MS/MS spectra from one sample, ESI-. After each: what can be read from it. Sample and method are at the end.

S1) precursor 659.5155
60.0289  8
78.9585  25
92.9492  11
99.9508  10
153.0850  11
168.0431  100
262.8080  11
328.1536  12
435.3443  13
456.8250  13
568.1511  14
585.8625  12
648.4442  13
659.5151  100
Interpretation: Likely the lipid SM 31:1;O2 (C36H73N2O6P, [M-H]-).
Peak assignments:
  78.9585 O3P-
  168.0431 C4H11NO4P-
  659.5151 C36H72N2O6P- (precursor)

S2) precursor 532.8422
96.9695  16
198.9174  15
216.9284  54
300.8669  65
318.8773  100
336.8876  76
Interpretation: Reads as inorganic or metal-containing ion.

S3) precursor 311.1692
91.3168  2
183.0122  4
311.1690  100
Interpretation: Tentatively C11-LAS, CCCCCCC(CCCC)c1ccc(S(=O)(=O)O)cc1 or a related isomer (C17H28O3S, [M-H]-). A better scan would help confirm this.
Candidates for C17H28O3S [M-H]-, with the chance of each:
  C11-LAS, CCCCCCC(CCCC)c1ccc(S(=O)(=O)O)cc1 (0.22)
  4-undecan-3-ylbenzenesulfonic acid, CCCCCCCCC(CC)c1ccc(S(=O)(=O)O)cc1 (0.07)
  4-undecylbenzenesulfonic acid, CCCCCCCCCCCc1ccc(S(=O)(=O)O)cc1 (0.03)
  something else (0.68)
Peak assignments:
  183.0122 C8H7O3S-
  311.1690 C17H27O3S- (precursor)

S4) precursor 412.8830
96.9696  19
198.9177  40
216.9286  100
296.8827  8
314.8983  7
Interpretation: Reads as inorganic or metal-containing ion.

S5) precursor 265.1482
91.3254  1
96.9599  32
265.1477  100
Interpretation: Likely formula C12H26O4S ([M-H]-, ion C12H25O4S-). Class: Organic sulfuric acids and derivatives. A better scan would help confirm this.
Candidates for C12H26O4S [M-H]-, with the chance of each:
  Dodecyl sulfate, CCCCCCCCCCCCOS(=O)(=O)O (0.27)
  dodecan-5-yl hydrogen sulfate, CCCCCCCC(CCCC)OS(=O)(=O)O (0.03)
  dodecan-4-yl hydrogen sulfate, CCCCCCCCC(CCC)OS(=O)(=O)O (0.03)
  something else (0.67)
Peak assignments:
  96.9599 HO4S-
  265.1477 C12H25O4S- (precursor)

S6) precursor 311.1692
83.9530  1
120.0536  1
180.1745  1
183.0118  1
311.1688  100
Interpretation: Tentatively C11-LAS, CCCCCCC(CCCC)c1ccc(S(=O)(=O)O)cc1 or a related isomer (C17H28O3S, [M-H]-).

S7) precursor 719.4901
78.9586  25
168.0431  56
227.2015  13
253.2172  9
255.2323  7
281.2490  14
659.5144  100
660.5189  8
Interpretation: The ion is C38H72O10P-.
Peak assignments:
  78.9586 O3P-
  168.0431 C8H8O4-•
  227.2015 C14H27O2-
  253.2172 C16H29O2-
  255.2323 C16H31O2-
  281.2490 C18H33O2-

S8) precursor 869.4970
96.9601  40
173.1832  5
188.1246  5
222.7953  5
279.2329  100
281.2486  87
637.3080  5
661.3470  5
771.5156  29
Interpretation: Likely the lipid PI 34:2 (C43H79O13P, [M+Cl]-). This ion alone may not settle the call.
Peak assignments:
  279.2329 C18H31O2-
  281.2486 C18H33O2-
  661.3470 C30H59ClO11P-

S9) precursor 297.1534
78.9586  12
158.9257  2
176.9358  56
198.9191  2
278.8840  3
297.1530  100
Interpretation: Reads as inorganic or metal-containing ion.

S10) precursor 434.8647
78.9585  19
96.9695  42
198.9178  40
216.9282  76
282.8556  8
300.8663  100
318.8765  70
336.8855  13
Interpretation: Reads as inorganic or metal-containing ion.

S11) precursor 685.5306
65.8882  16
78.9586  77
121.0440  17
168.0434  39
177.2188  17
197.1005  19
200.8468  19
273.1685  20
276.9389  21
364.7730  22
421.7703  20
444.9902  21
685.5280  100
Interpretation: Likely formula C38H75N2O6P ([M-H]-, ion C38H74N2O6P-).

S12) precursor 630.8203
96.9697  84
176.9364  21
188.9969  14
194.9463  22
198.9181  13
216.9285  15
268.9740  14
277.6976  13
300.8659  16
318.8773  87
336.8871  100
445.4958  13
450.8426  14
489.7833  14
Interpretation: Reads as inorganic or metal-containing ion.

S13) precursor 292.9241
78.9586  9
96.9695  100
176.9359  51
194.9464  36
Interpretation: Reads as inorganic or metal-containing ion.

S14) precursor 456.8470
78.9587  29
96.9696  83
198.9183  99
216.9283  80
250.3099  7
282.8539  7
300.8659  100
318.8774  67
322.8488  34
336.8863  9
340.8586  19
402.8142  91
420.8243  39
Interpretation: Reads as inorganic or metal-containing ion.

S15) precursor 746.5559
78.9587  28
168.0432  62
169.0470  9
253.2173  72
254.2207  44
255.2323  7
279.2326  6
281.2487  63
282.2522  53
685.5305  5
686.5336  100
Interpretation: Likely the lipid SM 34:2;O2 (C39H77N2O6P, [M+HCOO]-). What was isolated is the M+1 isotope of that ion.

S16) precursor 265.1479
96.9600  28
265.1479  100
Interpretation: Ion formula probably C12H25O4S-.
Candidates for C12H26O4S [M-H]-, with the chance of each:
  Dodecyl sulfate, CCCCCCCCCCCCOS(=O)(=O)O (0.30)
  something else (0.70)
Peak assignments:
  96.9600 HO4S-
  265.1479 C12H25O4S- (precursor)

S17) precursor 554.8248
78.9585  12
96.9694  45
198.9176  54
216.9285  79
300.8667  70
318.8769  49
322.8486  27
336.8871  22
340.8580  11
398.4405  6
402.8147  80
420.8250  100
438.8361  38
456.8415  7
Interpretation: Reads as inorganic or metal-containing ion.

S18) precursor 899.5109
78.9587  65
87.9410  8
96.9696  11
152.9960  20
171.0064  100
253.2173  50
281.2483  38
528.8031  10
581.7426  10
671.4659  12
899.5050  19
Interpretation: Ion formula probably C43H81O15P2-.
Candidates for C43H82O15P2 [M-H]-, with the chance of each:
  CCCCCCC=CCCCCCCCC(=O)OCC(COP(=O)(O)OCC(O)COP(=O)(O)OCC(O)CO)OC(=O)CCCCCCCC=CCCCCCCCC (in silico) (0.15)
  something else (0.85)
Peak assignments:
  78.9587 O3P-
  96.9696 H2O4P-
  152.9960 C3H6O5P-
  171.0064 C3H8O6P-
  253.2173 C16H29O2-
  281.2483 C18H33O2-
  671.4659 C37H68O8P-
  899.5050 C43H81O15P2- (precursor)

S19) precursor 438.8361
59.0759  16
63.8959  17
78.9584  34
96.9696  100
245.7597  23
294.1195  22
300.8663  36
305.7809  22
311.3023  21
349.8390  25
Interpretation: Reads as inorganic or metal-containing ion.

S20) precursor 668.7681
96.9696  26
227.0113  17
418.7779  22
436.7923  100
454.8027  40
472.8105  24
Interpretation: Reads as inorganic or metal-containing ion.

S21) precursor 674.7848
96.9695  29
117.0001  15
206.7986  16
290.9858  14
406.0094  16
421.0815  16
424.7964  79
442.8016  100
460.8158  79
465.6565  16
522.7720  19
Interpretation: Reads as inorganic or metal-containing ion.

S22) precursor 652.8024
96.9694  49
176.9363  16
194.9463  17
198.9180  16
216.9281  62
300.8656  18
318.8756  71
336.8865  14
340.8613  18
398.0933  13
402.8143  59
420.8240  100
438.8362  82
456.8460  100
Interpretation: Reads as inorganic or metal-containing ion.

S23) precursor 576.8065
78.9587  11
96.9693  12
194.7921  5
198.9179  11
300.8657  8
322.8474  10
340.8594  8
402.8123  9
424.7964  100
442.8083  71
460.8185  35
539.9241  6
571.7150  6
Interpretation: Reads as inorganic or metal-containing ion.

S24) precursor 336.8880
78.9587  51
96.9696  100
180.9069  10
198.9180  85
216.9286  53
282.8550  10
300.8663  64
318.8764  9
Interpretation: Reads as inorganic or metal-containing ion.

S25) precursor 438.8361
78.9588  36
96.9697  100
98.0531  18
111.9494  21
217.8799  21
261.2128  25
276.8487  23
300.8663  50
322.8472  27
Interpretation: Reads as inorganic or metal-containing ion. A better scan would help confirm this.

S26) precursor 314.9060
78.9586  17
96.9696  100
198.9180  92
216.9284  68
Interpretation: Reads as inorganic or metal-containing ion.

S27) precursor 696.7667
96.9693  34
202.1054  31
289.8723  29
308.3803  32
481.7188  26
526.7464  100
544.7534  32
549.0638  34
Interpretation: Reads as inorganic or metal-containing ion.

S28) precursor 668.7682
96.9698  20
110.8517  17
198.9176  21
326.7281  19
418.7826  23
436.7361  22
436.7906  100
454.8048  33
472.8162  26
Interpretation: Reads as inorganic or metal-containing ion.

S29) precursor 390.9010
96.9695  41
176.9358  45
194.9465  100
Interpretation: Reads as inorganic or metal-containing ion.

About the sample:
Source: Homo sapiens
Instrument: Thermo Q Exactive Orbitrap
Method: negative polarity, reversed-phase C18
Material: LNCaP AI cells
Strain: LNCaP AI
Extract: butanol-methanol (1:1)
This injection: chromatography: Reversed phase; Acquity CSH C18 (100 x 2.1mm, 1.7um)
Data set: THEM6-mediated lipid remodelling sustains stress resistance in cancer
